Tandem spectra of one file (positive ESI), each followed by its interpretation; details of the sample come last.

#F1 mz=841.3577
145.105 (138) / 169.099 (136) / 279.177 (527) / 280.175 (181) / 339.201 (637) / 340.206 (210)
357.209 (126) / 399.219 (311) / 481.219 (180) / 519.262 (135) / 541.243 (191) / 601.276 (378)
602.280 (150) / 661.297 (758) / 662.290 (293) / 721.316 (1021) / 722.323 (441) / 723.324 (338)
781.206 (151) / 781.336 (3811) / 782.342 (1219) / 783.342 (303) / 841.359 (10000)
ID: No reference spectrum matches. Formula: undetermined. Mass differences fit C2H4O2 to 781.336, C6H12O6 to 661.297. tR 341 s.

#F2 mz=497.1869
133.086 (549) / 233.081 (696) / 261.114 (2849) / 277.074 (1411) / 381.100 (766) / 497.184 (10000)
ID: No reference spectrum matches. Candidate ion formulas, none certain: C20H33O14+ (score 0.47, explains 100%). tR 334 s.

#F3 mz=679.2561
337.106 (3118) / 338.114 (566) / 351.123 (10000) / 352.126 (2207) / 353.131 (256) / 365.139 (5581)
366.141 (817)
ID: Tentative composition C38H40NaO10+. tR 381 s.

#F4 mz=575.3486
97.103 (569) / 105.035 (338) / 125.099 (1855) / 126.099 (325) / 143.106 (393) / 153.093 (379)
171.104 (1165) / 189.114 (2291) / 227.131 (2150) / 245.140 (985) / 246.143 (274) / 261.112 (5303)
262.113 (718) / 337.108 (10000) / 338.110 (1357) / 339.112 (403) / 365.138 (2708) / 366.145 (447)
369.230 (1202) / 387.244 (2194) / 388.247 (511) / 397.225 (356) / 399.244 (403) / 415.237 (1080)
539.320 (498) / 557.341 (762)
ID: Tentative composition C29H51O11+. This scan alone may not settle the call. Much of the strong signal is not assigned to this ion. tR 345 s.

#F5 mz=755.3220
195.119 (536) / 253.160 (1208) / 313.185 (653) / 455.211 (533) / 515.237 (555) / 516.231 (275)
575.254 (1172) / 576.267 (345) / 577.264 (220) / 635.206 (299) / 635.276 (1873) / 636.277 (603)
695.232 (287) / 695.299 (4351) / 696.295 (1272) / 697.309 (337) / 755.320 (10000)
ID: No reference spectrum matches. Formula: undetermined. Mass differences fit C2H4O2 to 695.299, C6H12O6 to 575.254. tR 329 s.

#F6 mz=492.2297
149.022 (629) = C8H5O3+ / 149.061 (10000) = C9H9O2+ / 150.065 (1418) / 193.091 (704) / 207.140 (559) = C13H19O2+ / 233.080 (3835) = C13H13O4+
277.071 (715) = C14H13O6+ / 381.098 (3569)
ID: C25H34NO9+; most likely C25H30O9 as [M+NH4]+. No structure assigned. Another ion of the same compound would help confirm this. tR 340 s.

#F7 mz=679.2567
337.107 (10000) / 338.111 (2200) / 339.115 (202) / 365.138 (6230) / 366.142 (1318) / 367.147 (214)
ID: Tentative composition C38H40NaO10+. Another ion of the same compound would help confirm this. tR 395 s.

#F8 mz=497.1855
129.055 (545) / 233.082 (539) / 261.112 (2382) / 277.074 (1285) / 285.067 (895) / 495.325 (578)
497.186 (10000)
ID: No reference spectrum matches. Candidate ion formulas, none certain: C24H33O9S+ (score 0.17, explains 87%). tR 335 s.

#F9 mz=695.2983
169.105 (425) / 253.160 (1550) / 337.110 (899) / 351.220 (513) = C20H31O5+ / 365.154 (452) / 371.217 (601) = C21H32NaO4+
381.227 (529) / 385.195 (789) = C21H30NaO5+ / 409.164 (745) / 515.236 (977) / 575.253 (1903) / 576.258 (894)
635.278 (4385) = C32H43O13+ (H5NaO2 lost) / 636.283 (1826) / 695.299 (10000)
ID: Tentative composition C32H48NaO15+. This scan alone may not settle the call. tR 331 s.

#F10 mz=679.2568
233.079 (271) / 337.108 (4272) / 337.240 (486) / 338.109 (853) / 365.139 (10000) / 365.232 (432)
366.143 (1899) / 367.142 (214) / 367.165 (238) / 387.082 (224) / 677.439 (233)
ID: C38H40NaO10+; most likely C19H20O5 as [2M+Na]+. No structure assigned. Another ion of the same compound would help confirm this. tR 377 s.

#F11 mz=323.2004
109.006 (1080) = C2H6O3P+ / 137.001 (10000) = C3H6O4P+ / 138.005 (317) / 155.010 (1434) = C3H8O5P+ / 211.075 (343)
ID: Likely butyl 3-dibutoxyphosphorylpropanoate, CCCCOC(=O)CCP(=O)(OCCCC)OCCCC (C15H31O5P, [M+H]+). tR 388 s.
Chance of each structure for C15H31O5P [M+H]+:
butyl 3-dibutoxyphosphorylpropanoate, CCCCOC(=O)CCP(=O)(OCCCC)OCCCC: 72%
something else: 28%

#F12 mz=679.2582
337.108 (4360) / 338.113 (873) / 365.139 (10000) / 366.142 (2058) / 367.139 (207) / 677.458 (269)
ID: Tentative composition C38H40NaO10+. Another ion of the same compound would help confirm this. tR 375 s.

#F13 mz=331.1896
105.034 (3210) = C7H5O+ / 106.042 (393) / 149.060 (10000) = C9H9O2+ / 150.063 (1416) / 215.027 (332)
ID: [M+Na]+ of C18H28O4; best candidate, uncertain: 2-(2-heptoxyethoxy)ethyl benzoate, CCCCCCCOCCOCCOC(=O)c1ccccc1. tR 391 s.
Chance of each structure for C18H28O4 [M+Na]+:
2-(2-heptoxyethoxy)ethyl benzoate, CCCCCCCOCCOCCOC(=O)c1ccccc1: 58%
something else: 42%

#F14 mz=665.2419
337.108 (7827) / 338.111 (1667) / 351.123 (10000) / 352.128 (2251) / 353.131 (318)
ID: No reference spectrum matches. Candidate ion formulas, none certain: C30H42NaO15+ (score 0.12, explains 100%); C27H41N2O17+ (score 0.08, explains 100%). tR 381 s.

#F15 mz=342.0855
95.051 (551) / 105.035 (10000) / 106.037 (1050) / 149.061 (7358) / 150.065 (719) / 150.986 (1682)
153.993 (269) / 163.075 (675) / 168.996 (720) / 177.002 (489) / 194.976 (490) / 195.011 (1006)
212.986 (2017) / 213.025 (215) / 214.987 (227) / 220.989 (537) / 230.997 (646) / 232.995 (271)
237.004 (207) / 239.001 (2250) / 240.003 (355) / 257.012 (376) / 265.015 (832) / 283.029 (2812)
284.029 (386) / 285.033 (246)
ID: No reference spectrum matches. Formula: undetermined. Fragments with one fitting formula: 95.051 C6H7O+. tR 361 s.

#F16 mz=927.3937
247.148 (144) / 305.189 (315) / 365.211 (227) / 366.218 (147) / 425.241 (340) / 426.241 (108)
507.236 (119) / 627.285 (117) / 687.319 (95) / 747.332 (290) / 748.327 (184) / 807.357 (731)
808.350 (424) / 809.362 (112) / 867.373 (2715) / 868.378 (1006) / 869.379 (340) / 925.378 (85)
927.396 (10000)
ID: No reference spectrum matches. Formula: undetermined. Mass differences fit C2H4O2 to 867.373, C6H12O6 to 747.332. tR 351 s.

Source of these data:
Organism: Homo sapiens
Mass spectrometer: maXis
Preparation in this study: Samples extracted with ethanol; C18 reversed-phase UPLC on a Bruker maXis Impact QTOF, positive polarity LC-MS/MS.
Clinical group: healthy late preterm infant
Method: C18 RP-UPLC maXis Impact positive mode
Material: skin swab
MassIVE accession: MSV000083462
